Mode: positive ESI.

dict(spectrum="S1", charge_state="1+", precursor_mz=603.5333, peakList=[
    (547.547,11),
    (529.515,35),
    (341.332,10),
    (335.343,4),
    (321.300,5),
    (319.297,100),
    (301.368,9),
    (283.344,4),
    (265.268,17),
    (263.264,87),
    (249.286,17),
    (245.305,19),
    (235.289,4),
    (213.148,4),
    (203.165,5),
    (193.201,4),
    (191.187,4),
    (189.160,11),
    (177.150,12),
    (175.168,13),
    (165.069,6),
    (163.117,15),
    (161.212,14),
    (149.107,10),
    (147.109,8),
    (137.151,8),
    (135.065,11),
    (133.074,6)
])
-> Ion formula probably C39H71O4+. RT 17.4 min.

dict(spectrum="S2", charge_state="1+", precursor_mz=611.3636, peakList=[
    (611.365,2,"C40H52O3P+ precursor"),
    (555.302,24,"C36H44O3P+"),
    (499.240,100,"C32H36O3P+"),
    (443.177,13,"C28H28O3P+")
])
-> Ion formula probably C40H52O3P+. Class: Benzene and substituted derivatives. RT 16.6 min.
Possible structures for C40H51O3P [M+H]+ (probability): CC(C)(C)c1ccc(OP(Oc2ccc(-c3ccccc3)cc2)Oc2ccc(C(C)(C)C)cc2C(C)(C)C)c(C(C)(C)C)c1 (in silico) (0.10); none of these (0.90)

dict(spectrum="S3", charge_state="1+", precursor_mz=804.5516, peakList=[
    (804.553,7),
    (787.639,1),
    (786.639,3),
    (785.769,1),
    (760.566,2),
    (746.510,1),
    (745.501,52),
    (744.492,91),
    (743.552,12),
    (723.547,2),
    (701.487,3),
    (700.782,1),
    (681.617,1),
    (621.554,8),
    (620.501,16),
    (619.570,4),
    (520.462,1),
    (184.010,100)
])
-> Ion formula probably C46H79NO8P+. This scan alone may not settle the call. RT 16.3 min.

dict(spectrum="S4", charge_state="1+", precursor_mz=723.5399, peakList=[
    (723.542,4,"C39H77N2NaO6P+ precursor"),
    (664.468,40,"C36H68NNaO6P+"),
    (540.475,100),
    (518.493,3),
    (500.483,3),
    (146.982,12,"C2H5NaO4P+")
])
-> Tentatively the lipid SM 34:2;O2 (C39H77N2O6P, [M+Na]+). RT 16.7 min.

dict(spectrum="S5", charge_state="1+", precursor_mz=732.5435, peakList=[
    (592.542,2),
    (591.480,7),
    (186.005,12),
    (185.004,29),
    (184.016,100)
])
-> Ion formula probably C40H77NO8P+. What was isolated is the M+2 isotope of that ion. RT 17.0 min.

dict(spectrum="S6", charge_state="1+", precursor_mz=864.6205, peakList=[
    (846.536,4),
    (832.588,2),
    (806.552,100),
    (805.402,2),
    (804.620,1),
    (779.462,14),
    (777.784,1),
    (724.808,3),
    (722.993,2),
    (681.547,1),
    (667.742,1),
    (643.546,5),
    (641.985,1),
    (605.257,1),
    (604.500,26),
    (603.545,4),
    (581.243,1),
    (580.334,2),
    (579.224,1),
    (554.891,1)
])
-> Ion formula probably C46H90NO11S+. This scan alone may not settle the call. RT 17.4 min.

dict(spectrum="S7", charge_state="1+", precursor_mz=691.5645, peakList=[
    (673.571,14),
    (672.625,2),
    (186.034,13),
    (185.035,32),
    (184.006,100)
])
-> Likely inorganic or metal-containing ion. This scan alone may not settle the call. RT 17.2 min.

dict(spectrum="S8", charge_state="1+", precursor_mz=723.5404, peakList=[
    (723.542,4,"C39H77N2NaO6P+ precursor"),
    (664.468,39,"C36H68NNaO6P+"),
    (540.475,100,"C34H63NNaO2+"),
    (518.493,3),
    (500.483,3),
    (146.982,12,"C2H5NaO4P+")
])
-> Tentatively the lipid SM 34:2;O2 (C39H77N2O6P, [M+Na]+). RT 16.4 min.

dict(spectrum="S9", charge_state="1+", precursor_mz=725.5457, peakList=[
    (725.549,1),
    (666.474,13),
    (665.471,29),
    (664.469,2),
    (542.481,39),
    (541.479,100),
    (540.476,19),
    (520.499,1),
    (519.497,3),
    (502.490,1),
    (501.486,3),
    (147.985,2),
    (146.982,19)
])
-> Ion formula probably C39H77N2NaO6P+. What was isolated is the M+2 isotope of that ion. RT 16.5 min.

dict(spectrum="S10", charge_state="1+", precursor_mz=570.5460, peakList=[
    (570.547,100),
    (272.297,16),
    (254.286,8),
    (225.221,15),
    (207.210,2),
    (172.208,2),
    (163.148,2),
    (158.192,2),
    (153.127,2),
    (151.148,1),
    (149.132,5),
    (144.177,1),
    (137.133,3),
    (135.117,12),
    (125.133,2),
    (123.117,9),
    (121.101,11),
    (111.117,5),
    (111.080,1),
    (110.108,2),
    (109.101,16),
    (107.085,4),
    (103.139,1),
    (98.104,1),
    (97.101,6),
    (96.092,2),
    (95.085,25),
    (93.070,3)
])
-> Small ions: 163.148 C12H19+, 153.127 C10H17O+, 151.148 C11H19+, 149.132 C11H17+, 137.133 C10H17+, 135.117 C10H15+, 123.117 C9H15+, 121.101 C9H13+, 111.117 C8H15+, 109.101 C8H13+, 107.085 C8H11+, 97.101 C7H13+, 95.085 C7H11+, 93.070 C7H9+. RT 16.2 min.

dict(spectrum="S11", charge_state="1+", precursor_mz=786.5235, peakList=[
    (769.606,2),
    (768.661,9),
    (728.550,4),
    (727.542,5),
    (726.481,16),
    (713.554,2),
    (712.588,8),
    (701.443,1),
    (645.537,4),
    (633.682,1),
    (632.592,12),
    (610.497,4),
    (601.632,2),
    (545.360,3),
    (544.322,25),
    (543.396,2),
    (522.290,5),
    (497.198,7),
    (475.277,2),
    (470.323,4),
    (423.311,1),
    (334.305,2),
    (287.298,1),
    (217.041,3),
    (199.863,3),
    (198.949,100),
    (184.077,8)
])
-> Ion formula probably C40H78NNaO10P+. This ion alone may not settle the call. RT 16.3 min.

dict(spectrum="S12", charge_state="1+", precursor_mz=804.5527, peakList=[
    (786.735,1),
    (745.518,23,"C44H74O7P+"),
    (744.526,38),
    (743.563,5),
    (701.568,1),
    (621.602,4),
    (620.525,6,"C38H70NO5+"),
    (619.455,1),
    (494.446,1),
    (184.894,2),
    (184.049,100)
])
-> Ion formula probably C46H79NO8P+. This scan alone may not settle the call. RT 16.8 min.

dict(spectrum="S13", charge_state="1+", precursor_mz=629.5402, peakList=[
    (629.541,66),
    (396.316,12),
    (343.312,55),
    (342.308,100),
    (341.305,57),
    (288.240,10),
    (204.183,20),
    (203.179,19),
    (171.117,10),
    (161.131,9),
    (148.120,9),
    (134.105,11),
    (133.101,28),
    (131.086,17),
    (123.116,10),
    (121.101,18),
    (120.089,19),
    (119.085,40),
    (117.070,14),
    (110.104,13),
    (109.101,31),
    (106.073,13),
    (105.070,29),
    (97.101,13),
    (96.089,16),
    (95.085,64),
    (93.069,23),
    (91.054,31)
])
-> Ion formula probably C41H71O4+. What was isolated is the M+2 isotope of that ion. RT 17.2 min.

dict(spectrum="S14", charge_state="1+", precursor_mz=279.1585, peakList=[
    (262.179,3),
    (212.862,2),
    (198.970,2),
    (149.023,100,"C8H5O3+"),
    (118.101,2)
])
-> C16H23O4+; most likely C16H22O4 as [M+H]+. No structure assigned. RT 16.9 min.
Possible structures for C16H22O4 [M+H]+ (probability): Dibutyl phthalate, CCCCOC(=O)c1ccccc1C(=O)OCCCC (0.27); Diisobutyl phthalate, CC(C)COC(=O)c1ccccc1C(=O)OCC(C)C (0.08); Octyl hydrogen phthalate, CCCCCCCCOC(=O)c1ccccc1C(=O)O (0.07); none of these (0.58)

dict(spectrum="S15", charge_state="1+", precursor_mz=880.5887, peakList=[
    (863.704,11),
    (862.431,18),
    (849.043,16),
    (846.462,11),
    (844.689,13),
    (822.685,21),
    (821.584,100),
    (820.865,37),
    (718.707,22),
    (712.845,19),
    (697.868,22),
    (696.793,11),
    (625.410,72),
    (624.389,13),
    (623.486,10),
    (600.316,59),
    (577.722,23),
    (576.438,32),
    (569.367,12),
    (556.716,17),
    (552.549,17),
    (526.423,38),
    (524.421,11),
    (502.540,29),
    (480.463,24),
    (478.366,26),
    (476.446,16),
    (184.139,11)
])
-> Ion formula probably C45H87NO13P+. RT 17.4 min.

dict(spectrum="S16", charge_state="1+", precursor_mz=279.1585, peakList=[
    (251.739,2),
    (218.777,2),
    (149.129,2),
    (149.023,100,"C8H5O3+"),
    (136.914,2),
    (136.170,2),
    (133.167,2),
    (119.945,2),
    (102.014,2)
])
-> C16H23O4+; most likely C16H22O4 as [M+H]+. No structure assigned. RT 16.2 min.
Possible structures for C16H22O4 [M+H]+ (probability): Diisobutyl phthalate, CC(C)COC(=O)c1ccccc1C(=O)OCC(C)C (0.29); Dibutyl phthalate, CCCCOC(=O)c1ccccc1C(=O)OCCCC (0.07); Octyl hydrogen phthalate, CCCCCCCCOC(=O)c1ccccc1C(=O)O (0.06); none of these (0.58)

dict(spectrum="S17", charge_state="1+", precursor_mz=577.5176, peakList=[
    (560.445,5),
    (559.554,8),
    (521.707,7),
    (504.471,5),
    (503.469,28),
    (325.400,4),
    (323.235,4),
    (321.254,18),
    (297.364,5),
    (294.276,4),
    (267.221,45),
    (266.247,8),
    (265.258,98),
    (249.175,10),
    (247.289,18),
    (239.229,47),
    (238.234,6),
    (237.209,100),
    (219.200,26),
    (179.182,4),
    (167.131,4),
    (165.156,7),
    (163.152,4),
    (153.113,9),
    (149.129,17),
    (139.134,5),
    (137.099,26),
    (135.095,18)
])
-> Ion formula probably C37H69O4+. This scan alone may not settle the call. RT 17.0 min.

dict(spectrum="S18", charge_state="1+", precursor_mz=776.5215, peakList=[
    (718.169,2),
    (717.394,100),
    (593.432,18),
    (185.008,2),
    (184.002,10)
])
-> Ion formula C42H76NNaO8P+; adduct and structure open. This scan alone may not settle the call. Some main peaks are unassigned, so the spectrum may be mixed. RT 16.7 min.

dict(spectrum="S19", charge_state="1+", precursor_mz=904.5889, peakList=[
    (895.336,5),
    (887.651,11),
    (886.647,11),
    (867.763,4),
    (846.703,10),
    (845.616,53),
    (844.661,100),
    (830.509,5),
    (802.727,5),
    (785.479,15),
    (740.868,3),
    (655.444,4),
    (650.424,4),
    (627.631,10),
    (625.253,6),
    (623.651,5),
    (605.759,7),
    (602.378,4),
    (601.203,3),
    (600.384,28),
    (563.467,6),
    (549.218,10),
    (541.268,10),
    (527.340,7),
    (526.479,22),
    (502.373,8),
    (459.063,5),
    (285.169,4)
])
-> Ion formula probably C47H87NO13P+. RT 17.3 min.

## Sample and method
Mass spectrometer: LTQ Velos ETD
Run type: pooled QC
Method: LC-MS/MS lipidomics positive mode
Study: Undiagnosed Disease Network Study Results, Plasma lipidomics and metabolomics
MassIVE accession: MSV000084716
